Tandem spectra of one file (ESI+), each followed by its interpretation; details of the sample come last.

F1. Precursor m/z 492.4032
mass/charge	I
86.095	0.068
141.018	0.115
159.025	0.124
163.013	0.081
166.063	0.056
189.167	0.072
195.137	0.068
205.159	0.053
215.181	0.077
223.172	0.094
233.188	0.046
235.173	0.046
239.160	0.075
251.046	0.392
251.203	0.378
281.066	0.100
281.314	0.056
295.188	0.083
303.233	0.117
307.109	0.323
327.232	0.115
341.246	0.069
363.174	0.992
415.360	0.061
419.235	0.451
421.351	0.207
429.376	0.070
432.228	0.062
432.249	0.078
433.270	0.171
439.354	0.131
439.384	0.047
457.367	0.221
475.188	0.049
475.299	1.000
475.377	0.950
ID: Tentative composition C28H55NNaO4+. Another ion of the same compound would help confirm this. Observed at 2.2 min.

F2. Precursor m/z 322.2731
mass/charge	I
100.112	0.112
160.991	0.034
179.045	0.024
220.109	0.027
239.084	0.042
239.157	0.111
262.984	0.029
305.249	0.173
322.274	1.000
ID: Tentative composition C20H36NO2+. Observed at 2.2 min.
Annotated peaks: 100.112 = C6H14N+ | 305.249 = C20H33O2+ (NH3 lost) | 322.274 = C20H36NO2+ precursor

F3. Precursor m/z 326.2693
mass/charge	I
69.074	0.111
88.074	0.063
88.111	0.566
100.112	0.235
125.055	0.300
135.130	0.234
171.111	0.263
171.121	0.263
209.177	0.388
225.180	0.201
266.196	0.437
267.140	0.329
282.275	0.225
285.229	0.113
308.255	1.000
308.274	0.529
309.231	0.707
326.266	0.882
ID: Small ions: 100.112 C6H14N+, 88.111 C5H14N+. Observed at 2.2 min.

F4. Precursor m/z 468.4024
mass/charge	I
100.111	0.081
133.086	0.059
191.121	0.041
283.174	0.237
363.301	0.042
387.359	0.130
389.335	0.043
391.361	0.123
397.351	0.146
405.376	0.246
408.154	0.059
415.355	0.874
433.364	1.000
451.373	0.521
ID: Tentative composition C28H54NO4+. A better scan would help confirm this. Observed at 2.2 min.

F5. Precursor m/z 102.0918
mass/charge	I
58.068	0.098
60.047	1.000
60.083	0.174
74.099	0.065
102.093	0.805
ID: Tentative composition C5H12NO+. Observed at 2.2 min.

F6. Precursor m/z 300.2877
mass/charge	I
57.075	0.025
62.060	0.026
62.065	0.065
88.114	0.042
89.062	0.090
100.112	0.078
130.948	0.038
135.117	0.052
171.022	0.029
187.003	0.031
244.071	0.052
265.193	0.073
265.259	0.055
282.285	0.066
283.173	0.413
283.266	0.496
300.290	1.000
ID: Tentative composition C18H38NO2+. A better scan would help confirm this. Observed at 2.3 min.

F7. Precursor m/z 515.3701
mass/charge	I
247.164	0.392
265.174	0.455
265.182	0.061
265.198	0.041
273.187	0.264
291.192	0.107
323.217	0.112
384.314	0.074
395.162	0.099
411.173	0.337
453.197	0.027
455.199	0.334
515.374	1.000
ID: Tentative composition C30H52NaO5+. A better scan would help confirm this. Observed at 2.3 min.

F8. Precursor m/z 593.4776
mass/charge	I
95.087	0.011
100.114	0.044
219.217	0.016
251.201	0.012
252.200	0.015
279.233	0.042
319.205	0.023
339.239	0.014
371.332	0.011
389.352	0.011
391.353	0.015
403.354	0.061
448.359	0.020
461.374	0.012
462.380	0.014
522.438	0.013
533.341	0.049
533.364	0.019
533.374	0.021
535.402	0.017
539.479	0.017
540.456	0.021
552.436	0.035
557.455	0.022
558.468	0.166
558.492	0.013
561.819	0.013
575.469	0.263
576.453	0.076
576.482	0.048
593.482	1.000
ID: Tentative composition C36H65O6+. Observed at 2.3 min.
Annotated peaks: 251.201 = C16H27O2+ | 279.233 = C18H31O2+ | 319.205 = C23H27O+ | 371.332 = C26H43O+ | 535.402 = C32H55O6+ (C4H10 lost) | 558.468 = C36H62O4+• | 575.469 = C36H63O5+ (H2O lost) | 593.482 = C36H65O6+ precursor

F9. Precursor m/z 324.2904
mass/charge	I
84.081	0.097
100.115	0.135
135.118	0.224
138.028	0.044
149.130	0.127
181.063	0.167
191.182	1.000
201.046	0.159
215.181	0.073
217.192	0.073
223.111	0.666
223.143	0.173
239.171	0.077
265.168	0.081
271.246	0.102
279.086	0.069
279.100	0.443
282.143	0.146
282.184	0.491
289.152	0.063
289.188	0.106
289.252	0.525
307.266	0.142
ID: Mass differences fit NH3 to 307.266. Small ions: 135.118 C10H15+, 84.081 C5H10N+. Observed at 2.2 min.

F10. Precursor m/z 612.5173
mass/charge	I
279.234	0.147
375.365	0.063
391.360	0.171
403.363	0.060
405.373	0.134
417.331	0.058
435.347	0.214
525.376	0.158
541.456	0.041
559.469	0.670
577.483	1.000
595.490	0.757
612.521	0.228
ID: Tentative composition C36H70NO6+. Another ion of the same compound would help confirm this. Observed at 2.3 min.

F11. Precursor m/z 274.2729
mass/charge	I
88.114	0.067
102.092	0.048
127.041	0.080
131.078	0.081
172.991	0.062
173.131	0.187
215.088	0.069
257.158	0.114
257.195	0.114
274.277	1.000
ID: Tentative composition C16H36NO2+. A better scan would help confirm this. Observed at 2.2 min.

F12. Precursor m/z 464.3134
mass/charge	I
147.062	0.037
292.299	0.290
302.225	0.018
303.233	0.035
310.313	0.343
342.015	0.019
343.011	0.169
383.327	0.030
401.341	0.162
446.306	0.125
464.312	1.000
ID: Probably LPE O-18:2, C23H46NO6P, as [M+H]+. Observed at 2.2 min.
Annotated peaks: 292.299 = C20H38N+ (C3H9O6P lost) | 303.233 = C20H31O2+ (C3H16NO4P lost) | 310.313 = C20H40NO+ (C3H7O5P lost) | 446.306 = C23H45NO5P+ (H2O lost) | 464.312 = C23H47NO6P+ precursor

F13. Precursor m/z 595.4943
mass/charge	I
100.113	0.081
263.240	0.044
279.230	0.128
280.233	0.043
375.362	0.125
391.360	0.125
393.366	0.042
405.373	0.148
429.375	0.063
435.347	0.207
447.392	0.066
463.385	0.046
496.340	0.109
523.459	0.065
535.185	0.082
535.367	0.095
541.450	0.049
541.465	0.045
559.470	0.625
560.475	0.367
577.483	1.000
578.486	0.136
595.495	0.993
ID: Likely formula C36H66O6 ([M+H]+, ion C36H67O6+). Observed at 2.3 min.
Annotated peaks: 375.362 = C26H47O+ | 391.360 = C26H47O2+ | 405.373 = C27H49O2+ (C9H18O4 lost) | 435.347 = C27H47O4+ (C9H20O2 lost) | 541.450 = C32H61O6+ (C4H6 lost) | 541.465 = C36H61O3+ (3 H2O lost) | 559.470 = C36H63O4+ (2 H2O lost) | 577.483 = C36H65O5+ (H2O lost) | 595.495 = C36H67O6+ precursor

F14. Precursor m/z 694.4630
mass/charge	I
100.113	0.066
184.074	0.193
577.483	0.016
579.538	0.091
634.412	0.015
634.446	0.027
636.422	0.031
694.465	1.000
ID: Tentative composition C35H69NO10P+. Observed at 2.1 min.
Annotated peaks: 100.113 = C6H14N+ | 184.074 = C5H15NO4P+ | 634.412 = C32H61NO9P+ (C3H8O lost) | 634.446 = C33H65NO8P+ (C2H4O2 lost) | 636.422 = C32H63NO9P+ (C3H6O lost) | 694.465 = C35H69NO10P+ precursor

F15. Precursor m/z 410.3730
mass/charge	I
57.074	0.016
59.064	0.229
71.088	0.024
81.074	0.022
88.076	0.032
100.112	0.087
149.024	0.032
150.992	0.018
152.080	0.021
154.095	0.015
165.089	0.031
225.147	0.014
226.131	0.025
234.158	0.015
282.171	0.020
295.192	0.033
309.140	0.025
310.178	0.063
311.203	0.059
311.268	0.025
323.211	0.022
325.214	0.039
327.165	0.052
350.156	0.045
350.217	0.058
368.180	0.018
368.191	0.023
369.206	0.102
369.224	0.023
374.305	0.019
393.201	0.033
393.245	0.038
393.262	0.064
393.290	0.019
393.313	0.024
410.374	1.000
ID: Small ions: 100.112 C6H14N+, 88.076 C4H10NO+. Observed at 2.1 min.

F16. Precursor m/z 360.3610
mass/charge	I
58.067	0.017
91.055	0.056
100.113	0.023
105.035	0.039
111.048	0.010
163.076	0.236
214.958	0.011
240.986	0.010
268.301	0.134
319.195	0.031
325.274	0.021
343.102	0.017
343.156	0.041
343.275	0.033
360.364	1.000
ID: Ion formula C25H46N+; adduct and structure open. Observed at 2.1 min.

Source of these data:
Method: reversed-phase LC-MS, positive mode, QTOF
Run type: pooled QC
Study: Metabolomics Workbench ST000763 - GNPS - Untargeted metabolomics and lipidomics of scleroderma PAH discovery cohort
